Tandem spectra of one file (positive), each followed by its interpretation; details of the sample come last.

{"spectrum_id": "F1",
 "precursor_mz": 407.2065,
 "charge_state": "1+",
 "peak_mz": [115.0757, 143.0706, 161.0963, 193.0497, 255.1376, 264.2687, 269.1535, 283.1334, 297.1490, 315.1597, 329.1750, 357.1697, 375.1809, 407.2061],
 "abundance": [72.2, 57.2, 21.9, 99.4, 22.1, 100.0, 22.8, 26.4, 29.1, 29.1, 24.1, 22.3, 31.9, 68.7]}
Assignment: Main product ions: 193.0497 C10H9O4+, 115.0757 C6H11O2+. C22H31O7+; most likely C22H30O7 as [M+H]+. No structure assigned. Estimated probability 0.84. RT 9.0 min.

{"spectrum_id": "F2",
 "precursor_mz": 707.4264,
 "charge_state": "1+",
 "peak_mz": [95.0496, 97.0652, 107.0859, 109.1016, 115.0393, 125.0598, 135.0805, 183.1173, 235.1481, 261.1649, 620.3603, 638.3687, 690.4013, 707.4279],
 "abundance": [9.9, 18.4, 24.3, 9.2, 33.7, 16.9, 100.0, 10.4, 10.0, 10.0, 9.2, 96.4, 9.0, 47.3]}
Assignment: Candidate ion formulas, none certain: C41H59N2O8+, score 0.63. The first would be C41H58N2O8 as [M+H]+. Assuming C41H59N2O8+: fragments: 638.3687 C37H52NO8+, 135.0805 C9H11O+, 115.0393 C5H7O3+, 107.0859 C8H11+. RT 9.0 min.

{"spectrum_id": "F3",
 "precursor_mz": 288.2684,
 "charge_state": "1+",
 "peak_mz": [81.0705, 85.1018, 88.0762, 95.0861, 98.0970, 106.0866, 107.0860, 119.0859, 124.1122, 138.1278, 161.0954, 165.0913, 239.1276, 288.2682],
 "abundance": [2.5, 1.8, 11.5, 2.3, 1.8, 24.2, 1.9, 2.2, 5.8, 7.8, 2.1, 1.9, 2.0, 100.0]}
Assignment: By mass alone: 138.1278 C9H16N+, 124.1122 C8H14N+, 119.0859 C9H11+, 107.0860 C8H11+, 98.0970 C6H12N+, 95.0861 C7H11+, 88.0762 C4H10NO+, 81.0705 C6H9+. RT 9.1 min.

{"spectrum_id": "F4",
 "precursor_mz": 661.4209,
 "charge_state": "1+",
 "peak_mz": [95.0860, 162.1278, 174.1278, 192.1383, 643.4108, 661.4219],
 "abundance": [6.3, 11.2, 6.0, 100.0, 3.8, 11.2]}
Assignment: Candidate ion formulas, none certain: C40H57N2O6+, score 0.68. The first would be C40H56N2O6 as [M+H]+. Assuming C40H57N2O6+: fragments: 192.1383 C12H18NO+, 162.1278 C11H16N+. RT 9.1 min.

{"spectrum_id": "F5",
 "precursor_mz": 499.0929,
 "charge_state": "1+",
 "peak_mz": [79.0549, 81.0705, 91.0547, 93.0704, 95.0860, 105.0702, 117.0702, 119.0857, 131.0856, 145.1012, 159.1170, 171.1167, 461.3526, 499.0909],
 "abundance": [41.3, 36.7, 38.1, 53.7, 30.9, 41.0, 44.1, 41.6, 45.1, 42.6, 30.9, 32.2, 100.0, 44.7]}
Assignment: By mass alone: 145.1012 C11H13+, 131.0856 C10H11+, 119.0857 C9H11+, 117.0702 C9H9+, 105.0702 C8H9+, 93.0704 C7H9+, 91.0547 C7H7+, 79.0549 C6H7+. Often a marker: 91.0547 (benzyl or tropylium); isomers are possible. RT 9.2 min.

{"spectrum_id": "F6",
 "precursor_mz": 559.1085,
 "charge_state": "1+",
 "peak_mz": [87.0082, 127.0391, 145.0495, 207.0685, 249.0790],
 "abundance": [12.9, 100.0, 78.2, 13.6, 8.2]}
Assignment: By mass alone: 127.0391 C6H7O3+, 87.0082 C3H3O3+. RT 9.2 min.

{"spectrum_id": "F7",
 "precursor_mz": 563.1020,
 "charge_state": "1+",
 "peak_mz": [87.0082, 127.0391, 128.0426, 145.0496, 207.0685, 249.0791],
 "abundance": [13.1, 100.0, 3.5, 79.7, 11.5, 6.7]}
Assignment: By mass alone: 127.0391 C6H7O3+, 87.0082 C3H3O3+. RT 9.2 min.

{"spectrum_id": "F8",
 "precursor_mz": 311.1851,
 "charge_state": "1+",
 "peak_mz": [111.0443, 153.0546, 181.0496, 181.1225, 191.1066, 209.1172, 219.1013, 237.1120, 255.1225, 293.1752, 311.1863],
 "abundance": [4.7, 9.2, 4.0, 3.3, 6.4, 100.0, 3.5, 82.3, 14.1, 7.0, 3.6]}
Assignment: Peaks explained: 293.1752 C17H25O4+, 255.1225 C13H19O5+, 237.1120 C13H17O4+, 209.1172 C12H17O3+, 191.1066 C12H15O2+, 153.0546 C8H9O3+. C17H27O5+; most likely C17H26O5 as [M+H]+. No structure assigned. Estimated probability 0.82. RT 9.2 min.

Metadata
Source given for the study: environmental samples
Mass spectrometer: Q Exactive
This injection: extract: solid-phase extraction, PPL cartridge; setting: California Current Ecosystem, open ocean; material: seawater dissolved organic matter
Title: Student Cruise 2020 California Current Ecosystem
